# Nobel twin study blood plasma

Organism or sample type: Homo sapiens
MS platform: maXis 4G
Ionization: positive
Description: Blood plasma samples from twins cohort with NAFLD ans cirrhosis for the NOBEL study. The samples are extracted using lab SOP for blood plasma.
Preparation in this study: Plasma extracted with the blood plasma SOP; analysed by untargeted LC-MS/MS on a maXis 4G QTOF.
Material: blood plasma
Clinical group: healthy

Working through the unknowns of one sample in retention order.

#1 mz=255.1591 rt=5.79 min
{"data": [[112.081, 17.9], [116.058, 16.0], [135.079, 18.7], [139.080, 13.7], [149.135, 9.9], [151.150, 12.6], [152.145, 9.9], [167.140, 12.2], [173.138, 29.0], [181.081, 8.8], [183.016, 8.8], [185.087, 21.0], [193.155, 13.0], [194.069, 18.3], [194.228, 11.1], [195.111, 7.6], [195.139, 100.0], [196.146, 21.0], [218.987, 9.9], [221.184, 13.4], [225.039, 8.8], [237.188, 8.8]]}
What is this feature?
Ion formula C14H23O4+; adduct and structure open. This scan alone may not settle the call.

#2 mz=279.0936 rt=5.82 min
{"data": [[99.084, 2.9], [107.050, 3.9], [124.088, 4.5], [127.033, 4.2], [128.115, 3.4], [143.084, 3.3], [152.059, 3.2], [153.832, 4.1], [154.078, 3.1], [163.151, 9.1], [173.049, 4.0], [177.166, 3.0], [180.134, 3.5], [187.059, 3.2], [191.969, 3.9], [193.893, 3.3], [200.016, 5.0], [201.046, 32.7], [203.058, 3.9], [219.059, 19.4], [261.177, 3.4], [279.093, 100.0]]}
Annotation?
Tentatively Triphenylphosphine oxide, O=P(c1ccccc1)(c1ccccc1)c1ccccc1 (C18H15OP, [M+H]+).

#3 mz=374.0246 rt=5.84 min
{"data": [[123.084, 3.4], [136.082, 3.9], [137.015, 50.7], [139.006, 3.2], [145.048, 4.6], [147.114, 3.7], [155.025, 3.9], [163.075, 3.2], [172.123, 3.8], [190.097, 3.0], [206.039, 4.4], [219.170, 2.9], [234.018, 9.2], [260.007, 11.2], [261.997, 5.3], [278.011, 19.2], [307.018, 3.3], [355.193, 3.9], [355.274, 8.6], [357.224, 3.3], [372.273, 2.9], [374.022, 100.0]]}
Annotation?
Tentatively Meloxicam, Cc1cnc(NC(=O)C2=C(O)c3ccccc3S(=O)(=O)N2C)s1 (C14H13N3O4S2, [M+Na]+). Class: Benzothiazines.
Structure candidates for C14H13N3O4S2 [M+Na]+, most likely first: Meloxicam, Cc1cnc(NC(=O)C2=C(O)c3ccccc3S(=O)(=O)N2C)s1 (65%); something else (35%)
Annotated peaks: 137.015 C4H6N2NaS+; 139.006 C3H7O4S+; 163.075 C10H11O2+; 206.039 C9H8N3OS+; 261.997 C10H9NNaO2S2+; 307.018 C11H12N2NaO3S2+ loss of C3HNO; 374.022 precursor

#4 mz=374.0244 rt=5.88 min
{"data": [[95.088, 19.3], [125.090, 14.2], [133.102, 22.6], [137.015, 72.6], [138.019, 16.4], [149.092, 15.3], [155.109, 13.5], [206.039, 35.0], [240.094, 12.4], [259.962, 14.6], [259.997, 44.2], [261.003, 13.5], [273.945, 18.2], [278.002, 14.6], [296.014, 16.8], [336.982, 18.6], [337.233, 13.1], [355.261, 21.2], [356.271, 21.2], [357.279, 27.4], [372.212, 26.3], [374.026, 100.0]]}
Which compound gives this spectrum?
Tentatively Meloxicam, Cc1cnc(NC(=O)C2=C(O)c3ccccc3S(=O)(=O)N2C)s1 (C14H13N3O4S2, [M+Na]+).

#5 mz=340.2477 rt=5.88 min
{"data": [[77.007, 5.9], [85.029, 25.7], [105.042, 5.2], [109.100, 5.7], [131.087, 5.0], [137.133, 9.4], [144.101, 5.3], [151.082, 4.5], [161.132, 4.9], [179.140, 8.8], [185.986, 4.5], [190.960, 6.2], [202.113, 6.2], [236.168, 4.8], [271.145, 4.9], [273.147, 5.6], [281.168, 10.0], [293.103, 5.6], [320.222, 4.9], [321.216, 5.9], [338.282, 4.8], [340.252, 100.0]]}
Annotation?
By mass alone: 137.133 C10H17+, 85.029 C4H5O2+.

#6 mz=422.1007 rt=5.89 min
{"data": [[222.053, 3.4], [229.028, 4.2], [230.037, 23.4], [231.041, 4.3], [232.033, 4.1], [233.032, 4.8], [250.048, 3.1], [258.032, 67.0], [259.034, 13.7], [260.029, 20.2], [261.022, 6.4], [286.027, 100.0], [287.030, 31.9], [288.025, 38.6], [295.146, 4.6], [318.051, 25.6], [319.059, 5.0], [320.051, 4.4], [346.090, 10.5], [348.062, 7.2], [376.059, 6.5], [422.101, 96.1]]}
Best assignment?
Tentatively O-Des[2-aminoethyl]-O-carboxymethyl dehydroamlodipine, CCOC(=O)c1c(COCC(=O)O)nc(C)c(C(=O)OC)c1-c1ccccc1Cl (C20H20ClNO7, [M+H]+).
Structure candidates for C20H20ClNO7 [M+H]+, most likely first: O-Des[2-aminoethyl]-O-carboxymethyl dehydroamlodipine, CCOC(=O)c1c(COCC(=O)O)nc(C)c(C(=O)OC)c1-c1ccccc1Cl (61%); something else (39%)
Annotated peaks: 230.037 C13H9ClNO+; 258.032 C14H9ClNO2+; 286.027 C15H9ClNO3+; 318.051 C13H15ClO7+•; 319.059 C13H16ClO7+; 376.059 C18H15ClNO6+ loss of C2H6O; 422.101 precursor

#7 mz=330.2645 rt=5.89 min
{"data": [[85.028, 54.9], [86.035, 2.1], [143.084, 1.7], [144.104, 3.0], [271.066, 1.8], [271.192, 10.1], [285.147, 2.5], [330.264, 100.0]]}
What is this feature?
Ion formula C18H36NO4+; adduct and structure open. This scan alone may not settle the call.
Annotated peaks: 85.028 C4H5O2+; 330.264 precursor

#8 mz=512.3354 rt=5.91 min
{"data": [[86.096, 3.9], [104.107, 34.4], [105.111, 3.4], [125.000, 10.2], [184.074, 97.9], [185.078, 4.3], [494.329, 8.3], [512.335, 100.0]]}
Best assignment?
A weak lead: LPC 16:0;O, C24H50NO8P, [M+H]+.
Annotated peaks: 104.107 C5H14NO+; 125.000 C2H6O4P+; 184.074 C5H15NO4P+; 512.335 precursor

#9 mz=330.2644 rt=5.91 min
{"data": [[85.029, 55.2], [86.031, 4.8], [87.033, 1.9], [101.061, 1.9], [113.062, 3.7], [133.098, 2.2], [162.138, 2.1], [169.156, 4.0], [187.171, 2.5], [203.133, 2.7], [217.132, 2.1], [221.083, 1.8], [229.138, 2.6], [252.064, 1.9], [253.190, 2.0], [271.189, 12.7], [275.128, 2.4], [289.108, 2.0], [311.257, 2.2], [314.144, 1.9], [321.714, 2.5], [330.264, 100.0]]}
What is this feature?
Tentative composition C18H36NO4+.
Annotated peaks: 85.029 C4H5O2+

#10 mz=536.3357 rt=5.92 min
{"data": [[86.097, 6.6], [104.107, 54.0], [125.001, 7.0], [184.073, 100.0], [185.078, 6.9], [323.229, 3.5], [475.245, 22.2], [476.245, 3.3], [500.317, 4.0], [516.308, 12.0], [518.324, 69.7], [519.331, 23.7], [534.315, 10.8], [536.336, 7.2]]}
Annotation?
Likely formula C26H50NO8P ([M+H]+, ion C26H51NO8P+).
Annotated peaks: 86.097 C5H12N+; 104.107 C5H14NO+; 184.073 C5H15NO4P+; 518.324 C26H49NO7P+ loss of H2O; 536.336 precursor

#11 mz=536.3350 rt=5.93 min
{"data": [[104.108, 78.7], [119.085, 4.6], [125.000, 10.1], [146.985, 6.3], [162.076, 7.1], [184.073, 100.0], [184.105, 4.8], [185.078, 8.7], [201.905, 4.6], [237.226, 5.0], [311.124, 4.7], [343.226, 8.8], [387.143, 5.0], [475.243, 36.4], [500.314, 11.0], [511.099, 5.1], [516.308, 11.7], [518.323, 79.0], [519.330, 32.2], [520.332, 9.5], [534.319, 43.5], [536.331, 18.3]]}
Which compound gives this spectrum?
Likely formula C26H50NO8P ([M+H]+, ion C26H51NO8P+).
Annotated peaks: 104.108 C5H14NO+; 119.085 C9H11+; 125.000 C2H6O4P+; 146.985 C4H4O4P+; 162.076 C6H12NO4+; 184.073 C5H15NO4P+; 343.226 C15H36O6P+; 500.314 C26H47NO6P+ loss of 2 H2O; 518.323 C26H49NO7P+ loss of H2O; 536.331 precursor

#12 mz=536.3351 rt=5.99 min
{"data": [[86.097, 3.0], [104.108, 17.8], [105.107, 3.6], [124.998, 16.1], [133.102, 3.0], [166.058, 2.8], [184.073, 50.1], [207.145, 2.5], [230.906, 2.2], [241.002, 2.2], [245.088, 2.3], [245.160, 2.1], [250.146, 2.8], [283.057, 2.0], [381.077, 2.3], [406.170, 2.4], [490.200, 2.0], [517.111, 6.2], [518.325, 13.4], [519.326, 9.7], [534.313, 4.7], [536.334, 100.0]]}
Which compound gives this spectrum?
A weak lead: PC 18:1, C26H50NO8P, [M+H]+.
Annotated peaks: 86.097 C5H12N+; 104.108 C5H14NO+; 133.102 C10H13+; 184.073 C5H15NO4P+; 283.057 C9H16O8P+; 518.325 C26H49NO7P+ loss of H2O; 536.334 precursor

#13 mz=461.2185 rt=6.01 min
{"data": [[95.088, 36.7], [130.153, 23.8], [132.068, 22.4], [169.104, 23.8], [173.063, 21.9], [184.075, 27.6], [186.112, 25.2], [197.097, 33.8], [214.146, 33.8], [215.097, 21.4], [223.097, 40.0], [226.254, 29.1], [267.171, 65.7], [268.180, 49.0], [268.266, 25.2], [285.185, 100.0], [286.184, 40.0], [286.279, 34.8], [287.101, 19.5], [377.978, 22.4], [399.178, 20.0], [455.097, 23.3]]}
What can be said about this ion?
Tentative composition C25H33O8+. This scan alone may not settle the call. Much of the strong signal is not assigned to this ion.

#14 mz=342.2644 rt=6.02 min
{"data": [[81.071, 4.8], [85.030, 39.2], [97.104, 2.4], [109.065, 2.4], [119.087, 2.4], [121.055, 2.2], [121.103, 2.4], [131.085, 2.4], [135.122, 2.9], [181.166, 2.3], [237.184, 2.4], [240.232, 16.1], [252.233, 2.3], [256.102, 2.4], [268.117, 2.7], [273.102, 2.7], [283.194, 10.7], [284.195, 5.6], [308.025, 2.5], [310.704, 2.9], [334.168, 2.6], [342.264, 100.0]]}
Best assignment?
Ion formula C19H36NO4+; adduct and structure open.

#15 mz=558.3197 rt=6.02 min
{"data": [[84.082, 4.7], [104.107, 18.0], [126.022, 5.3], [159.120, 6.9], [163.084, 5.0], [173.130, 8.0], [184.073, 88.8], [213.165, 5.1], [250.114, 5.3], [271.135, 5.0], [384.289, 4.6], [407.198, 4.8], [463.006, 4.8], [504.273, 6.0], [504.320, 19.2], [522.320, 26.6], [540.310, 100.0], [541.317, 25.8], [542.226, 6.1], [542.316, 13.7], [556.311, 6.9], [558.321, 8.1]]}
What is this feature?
Likely formula C28H48NO8P ([M+H]+, ion C28H49NO8P+).
Annotated peaks: 84.082 C5H10N+; 104.107 C5H14NO+; 184.073 C5H15NO4P+; 213.165 C16H21+; 504.273 C24H43NO8P+ loss of C4H6; 540.310 C28H47NO7P+ loss of H2O; 558.321 precursor

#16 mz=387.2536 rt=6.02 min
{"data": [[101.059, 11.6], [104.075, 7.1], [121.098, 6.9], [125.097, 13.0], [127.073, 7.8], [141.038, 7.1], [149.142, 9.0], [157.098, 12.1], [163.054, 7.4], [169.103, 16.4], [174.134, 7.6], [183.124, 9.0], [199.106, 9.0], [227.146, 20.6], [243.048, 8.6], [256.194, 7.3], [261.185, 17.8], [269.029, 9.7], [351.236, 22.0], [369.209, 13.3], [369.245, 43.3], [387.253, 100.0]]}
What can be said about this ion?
Tentative composition C24H35O4+.

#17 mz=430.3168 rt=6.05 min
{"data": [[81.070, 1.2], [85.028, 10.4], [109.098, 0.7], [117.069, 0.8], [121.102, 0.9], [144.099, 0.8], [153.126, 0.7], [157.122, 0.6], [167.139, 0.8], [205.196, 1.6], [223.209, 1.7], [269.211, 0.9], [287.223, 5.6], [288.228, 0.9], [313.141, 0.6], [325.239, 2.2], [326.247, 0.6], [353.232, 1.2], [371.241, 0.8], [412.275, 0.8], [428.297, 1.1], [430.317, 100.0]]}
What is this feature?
A weak lead: CAR 16:1;O2, C23H43NO6, [M+H]+.
Annotated peaks: 81.070 C6H9+; 85.028 C4H5O2+; 117.069 C9H9+; 121.102 C9H13+; 157.122 C9H17O2+; 205.196 C15H25+; 269.211 C16H29O3+; 287.223 C16H31O4+; 325.239 C22H31NO+•; 353.232 C20H33O5+ loss of C3H11NO; 430.317 precursor

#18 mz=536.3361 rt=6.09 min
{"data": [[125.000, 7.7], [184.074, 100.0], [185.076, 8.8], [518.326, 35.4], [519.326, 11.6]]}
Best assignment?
Likely formula C26H50NO8P ([M+H]+, ion C26H51NO8P+).
Annotated peaks: 125.000 C2H6O4P+; 184.074 C5H15NO4P+; 518.326 C26H49NO7P+ loss of H2O

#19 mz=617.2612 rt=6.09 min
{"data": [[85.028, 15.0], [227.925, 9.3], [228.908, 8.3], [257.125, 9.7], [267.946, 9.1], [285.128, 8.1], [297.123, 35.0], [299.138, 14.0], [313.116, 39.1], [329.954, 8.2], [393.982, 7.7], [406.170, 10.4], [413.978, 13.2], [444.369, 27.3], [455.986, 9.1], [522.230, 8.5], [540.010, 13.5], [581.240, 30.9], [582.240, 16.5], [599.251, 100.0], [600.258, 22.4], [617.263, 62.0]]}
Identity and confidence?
Tentative composition C33H37N4O8+.
Annotated peaks: 85.028 C4H5O2+; 257.125 C10H17N4O4+; 285.128 C21H17O+; 297.123 C17H17N2O3+; 406.170 C27H22N2O2+•; 581.240 C33H33N4O6+ loss of 2 H2O; 599.251 C33H35N4O7+ loss of H2O; 600.258 C33H36N4O7+•; 617.263 precursor

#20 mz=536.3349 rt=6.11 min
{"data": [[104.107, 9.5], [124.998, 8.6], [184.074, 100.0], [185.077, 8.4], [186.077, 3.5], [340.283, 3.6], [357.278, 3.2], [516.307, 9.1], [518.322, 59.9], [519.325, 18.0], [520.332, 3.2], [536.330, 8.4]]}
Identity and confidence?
Likely formula C26H50NO8P ([M+H]+, ion C26H51NO8P+). Class: Glycerophospholipids. This scan alone may not settle the call.
Annotated peaks: 104.107 C5H14NO+; 184.074 C5H15NO4P+; 536.330 precursor

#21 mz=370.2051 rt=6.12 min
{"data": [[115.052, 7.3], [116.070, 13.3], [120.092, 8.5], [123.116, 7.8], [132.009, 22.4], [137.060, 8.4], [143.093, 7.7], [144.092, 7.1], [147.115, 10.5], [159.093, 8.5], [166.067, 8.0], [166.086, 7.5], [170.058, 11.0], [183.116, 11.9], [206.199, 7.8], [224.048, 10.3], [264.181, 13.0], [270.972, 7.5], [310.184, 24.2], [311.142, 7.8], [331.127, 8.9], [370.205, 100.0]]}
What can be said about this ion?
Neutral losses: C2H4O2 to 310.184. By mass alone: 137.060 C8H9O2+, 123.116 C9H15+.

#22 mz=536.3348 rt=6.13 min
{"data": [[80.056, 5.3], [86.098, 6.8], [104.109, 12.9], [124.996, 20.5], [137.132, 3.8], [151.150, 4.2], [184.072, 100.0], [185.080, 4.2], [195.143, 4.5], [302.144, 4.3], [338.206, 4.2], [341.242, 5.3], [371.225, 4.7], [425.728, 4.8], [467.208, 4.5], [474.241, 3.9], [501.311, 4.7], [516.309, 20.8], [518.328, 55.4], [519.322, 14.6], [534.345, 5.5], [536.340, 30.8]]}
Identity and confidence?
Tentative composition C26H51NO8P+.
